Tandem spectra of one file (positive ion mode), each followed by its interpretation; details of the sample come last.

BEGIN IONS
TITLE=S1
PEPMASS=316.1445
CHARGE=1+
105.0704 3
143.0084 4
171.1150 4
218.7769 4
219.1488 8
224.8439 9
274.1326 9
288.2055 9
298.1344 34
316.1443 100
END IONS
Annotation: Precursor loses H2O to 298.1344. Tentative formulas, best first: C20H18N3O+, score 0.58. If right, neutral C20H17N3O, [M+H]+. If C20H18N3O+: fragment formulas: 298.1344 C20H16N3+, 105.0704 C8H9+. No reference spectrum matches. It comes off at 233 s.

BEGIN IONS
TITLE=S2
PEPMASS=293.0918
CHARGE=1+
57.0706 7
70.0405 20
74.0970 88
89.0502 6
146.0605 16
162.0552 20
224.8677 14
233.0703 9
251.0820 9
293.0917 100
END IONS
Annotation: Precursor loses C2H2O to 251.0820, C2H4O2 to 233.0703. Tentative formulas, best first: C17H13N2O3+, score 0.56. If right, neutral C17H12N2O3, [M+H]+. If C17H13N2O3+: main product ions: 251.0820 C15H11N2O2+, 233.0703 C15H9N2O+, 162.0552 C9H8NO2+, 146.0605 C9H8NO+. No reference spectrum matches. It comes off at 208 s.

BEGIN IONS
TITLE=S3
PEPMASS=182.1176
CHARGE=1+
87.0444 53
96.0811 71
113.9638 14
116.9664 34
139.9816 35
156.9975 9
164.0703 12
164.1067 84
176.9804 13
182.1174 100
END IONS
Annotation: Tentatively 4-(2,5-dimethylpyrrol-1-yl)butanoic acid, Cc1ccc(C)n1CCCC(=O)O (C10H15NO2, [M+H]+). (p = 0.69). It comes off at 213 s.
Peak formulas, by exact mass: 87.0444 = C4H7O2+ (loss of C6H9N) | 96.0811 = C6H10N+ (loss of C4H6O2) | 164.1067 = C10H14NO+ (loss of H2O) | 182.1174 = C10H16NO2+ (precursor)
Possible structures for C10H15NO2 [M+H]+ (probability): 4-(2,5-dimethylpyrrol-1-yl)butanoic acid, Cc1ccc(C)n1CCCC(=O)O 0.69 | other 0.31

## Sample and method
Source: Bacillus subtilis
Acquired on: Q Exactive HF
Preparation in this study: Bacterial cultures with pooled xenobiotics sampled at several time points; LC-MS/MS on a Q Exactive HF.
Study design: Bacillus subtilis and Escherichia coli cultures were exposed to a pool of four xenobiotics (sulfamethoxazole, sulfadimethoxine, cyproconazole, asulam) to look for biotransformation products. Samples were taken over a time course, with a control run at each time point.
Method: Q Exactive HF
Time: time point 3
Project: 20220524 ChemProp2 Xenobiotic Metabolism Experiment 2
